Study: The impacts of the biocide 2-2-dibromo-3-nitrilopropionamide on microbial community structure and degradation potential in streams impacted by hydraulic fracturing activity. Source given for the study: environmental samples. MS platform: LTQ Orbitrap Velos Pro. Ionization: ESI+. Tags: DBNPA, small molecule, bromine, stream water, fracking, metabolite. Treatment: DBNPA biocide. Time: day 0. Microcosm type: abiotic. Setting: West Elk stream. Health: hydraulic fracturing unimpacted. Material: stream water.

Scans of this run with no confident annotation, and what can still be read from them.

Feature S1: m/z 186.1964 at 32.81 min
169.1700 = 46 = C10H21N2+ (NH3 lost)
169.1417 = 8
168.1384 = 14
168.1022 = 4
143.1545 = 4 = C8H19N2+ (C2H5N lost)
143.1260 = 14
142.1420 = 100
141.1387 = 56 = C8H17N2+ (C2H7N lost)
116.1070 = 12
115.1230 = 81 = C6H15N2+ (C4H9N lost)
100.1121 = 8 = C6H14N+ (C4H10N2 lost)
98.0964 = 8 = C6H12N+ (C4H12N2 lost)
88.1120 = 15 = C5H14N+ (C5H10N2 lost)
72.0807 = 3
Ion C10H24N3+, likely [M+H]+ of C10H23N3; structure open. Confidence 0.90.

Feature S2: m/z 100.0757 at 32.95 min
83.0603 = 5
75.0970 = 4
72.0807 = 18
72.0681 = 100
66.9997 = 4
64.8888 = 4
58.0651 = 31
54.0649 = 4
The ion is C5H10NO+. Some main peaks are unassigned, so the spectrum may be mixed.

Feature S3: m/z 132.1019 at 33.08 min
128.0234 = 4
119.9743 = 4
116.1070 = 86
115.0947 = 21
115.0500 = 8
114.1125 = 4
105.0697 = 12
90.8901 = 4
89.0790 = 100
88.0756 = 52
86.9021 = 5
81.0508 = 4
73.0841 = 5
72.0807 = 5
Ion C6H14NO2+, likely [M+H]+ of C6H13NO2; structure open.

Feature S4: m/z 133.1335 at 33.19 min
116.1070 = 83 = C6H14NO+ (NH3 lost)
115.9891 = 4
115.1231 = 4
115.0946 = 20
115.0503 = 6
105.0701 = 8
91.8695 = 3
89.0790 = 100
88.8843 = 3
88.0757 = 51 = C4H10NO+ (C2H7N lost)
76.0010 = 3
73.9232 = 3
72.0809 = 5 = C4H10N+ (C2H7NO lost)
57.0855 = 3
Ion C6H17N2O+, likely [M+H]+ of C6H16N2O; structure open. Class: Organonitrogen compounds. Confidence 0.73.

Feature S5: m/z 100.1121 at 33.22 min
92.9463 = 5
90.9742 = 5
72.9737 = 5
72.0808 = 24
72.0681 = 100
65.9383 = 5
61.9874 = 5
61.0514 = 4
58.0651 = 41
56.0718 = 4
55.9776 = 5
The ion is C6H14N+. May be an in-source fragment. Some main peaks are unassigned, so the spectrum may be mixed.

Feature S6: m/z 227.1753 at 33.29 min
227.1754 = 17 = C12H23N2O2+ (precursor)
209.1648 = 100 = C12H21N2O+ (H2O lost)
117.1386 = 3
100.1120 = 10 = C6H14N+
Ion C12H23N2O2+, likely [M+H]+ of C12H22N2O2; structure open. Confidence 0.80.
Candidates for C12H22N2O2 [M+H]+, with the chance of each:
1,8-diazacyclotetradecane-2,7-dione, O=C1CCCCC(=O)NCCCCCCN1: 12%
other: 88%

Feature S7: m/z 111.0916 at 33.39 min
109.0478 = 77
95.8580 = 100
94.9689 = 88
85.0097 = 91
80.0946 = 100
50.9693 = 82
The ion is C6H11N2+. Some main peaks are unassigned, so the spectrum may be mixed.

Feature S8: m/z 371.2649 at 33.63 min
354.2387 = 100 = C18H32N3O4+ (NH3 lost)
353.2550 = 6 = C18H33N4O3+ (H2O lost)
353.2072 = 6
337.2122 = 31
336.2282 = 9 = C18H30N3O3+ (H2O + NH3 lost)
244.2021 = 13 = C12H26N3O2+
227.1755 = 3
[M+H]+ of C18H34N4O4; a weak lead is N'-[6-[(6-amino-6-oxohexanoyl)amino]hexyl]hexanediamide, NC(=O)CCCCC(=O)NCCCCCCNC(=O)CCCCC(N)=O or something close to it. Confidence 0.50.
Candidates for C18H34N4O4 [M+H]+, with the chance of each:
N'-[6-[(6-amino-6-oxohexanoyl)amino]hexyl]hexanediamide, NC(=O)CCCCC(=O)NCCCCCCNC(=O)CCCCC(N)=O: 39%
other: 61%

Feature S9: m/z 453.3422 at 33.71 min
453.3437 = 15 = C24H45N4O4+ (precursor)
435.3330 = 100 = C24H43N4O3+ (H2O lost)
417.3225 = 3
336.2281 = 10 = C18H30N3O3+
226.1914 = 4 = C12H24N3O+
210.1490 = 2
209.1650 = 11 = C12H21N2O+
[M+H]+ of C24H44N4O4; best candidate, uncertain: O=C1CCCCC(=O)NCCCCCCNC(=O)CCCCC(=O)NCCCCCCN1. Class: Lactams. Confidence 0.64.
Candidates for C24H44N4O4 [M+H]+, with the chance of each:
O=C1CCCCC(=O)NCCCCCCNC(=O)CCCCC(=O)NCCCCCCN1: 64%
O=C1CCCCCNC(=O)CCCCCNC(=O)CCCCCNC(=O)CCCCCN1: 8%
other: 28%

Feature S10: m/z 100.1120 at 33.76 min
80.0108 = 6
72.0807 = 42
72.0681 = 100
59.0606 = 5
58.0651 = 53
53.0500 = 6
Ion C6H14N+, likely [M+H]+ of C6H13N; structure open. Some main peaks are unassigned, so the spectrum may be mixed.

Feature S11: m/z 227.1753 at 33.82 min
227.1754 = 17 = C12H23N2O2+ (precursor)
209.1647 = 100 = C12H21N2O+ (H2O lost)
117.1386 = 3
100.1120 = 12 = C6H14N+
Ion C12H23N2O2+, likely [M+H]+ of C12H22N2O2; structure open. Confidence 0.80.
Candidates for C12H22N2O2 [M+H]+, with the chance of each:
1,8-diazacyclotetradecane-2,7-dione, O=C1CCCCC(=O)NCCCCCCN1: 12%
other: 88%

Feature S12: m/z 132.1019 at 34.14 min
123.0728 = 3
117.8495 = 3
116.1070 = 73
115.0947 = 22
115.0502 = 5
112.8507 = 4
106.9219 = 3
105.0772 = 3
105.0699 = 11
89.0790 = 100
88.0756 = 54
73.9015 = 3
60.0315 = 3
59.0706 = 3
Ion C6H14NO2+, likely [M+H]+ of C6H13NO2; structure open. Some main peaks are unassigned, so the spectrum may be mixed.

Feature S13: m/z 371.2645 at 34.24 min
354.2386 = 100 = C18H32N3O4+ (NH3 lost)
353.2551 = 6 = C18H33N4O3+ (H2O lost)
353.2072 = 11
337.2122 = 33
336.2281 = 9 = C18H30N3O3+ (H2O + NH3 lost)
244.2020 = 13 = C12H26N3O2+
227.1755 = 4
[M+H]+ of C18H34N4O4; a weak lead is N'-[6-[(6-amino-6-oxohexanoyl)amino]hexyl]hexanediamide, NC(=O)CCCCC(=O)NCCCCCCNC(=O)CCCCC(N)=O or something close to it. Confidence 0.50.
Candidates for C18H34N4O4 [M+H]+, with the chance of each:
N'-[6-[(6-amino-6-oxohexanoyl)amino]hexyl]hexanediamide, NC(=O)CCCCC(=O)NCCCCCCNC(=O)CCCCC(N)=O: 39%
other: 61%

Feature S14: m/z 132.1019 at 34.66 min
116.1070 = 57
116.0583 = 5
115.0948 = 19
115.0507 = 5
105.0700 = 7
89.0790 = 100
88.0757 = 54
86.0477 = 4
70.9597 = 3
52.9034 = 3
Ion C6H14NO2+, likely [M+H]+ of C6H13NO2; structure open. Some main peaks are unassigned, so the spectrum may be mixed.

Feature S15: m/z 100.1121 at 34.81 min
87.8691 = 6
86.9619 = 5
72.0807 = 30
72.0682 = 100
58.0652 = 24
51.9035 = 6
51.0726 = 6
The ion is C6H14N+. May be an in-source fragment. Some main peaks are unassigned, so the spectrum may be mixed.
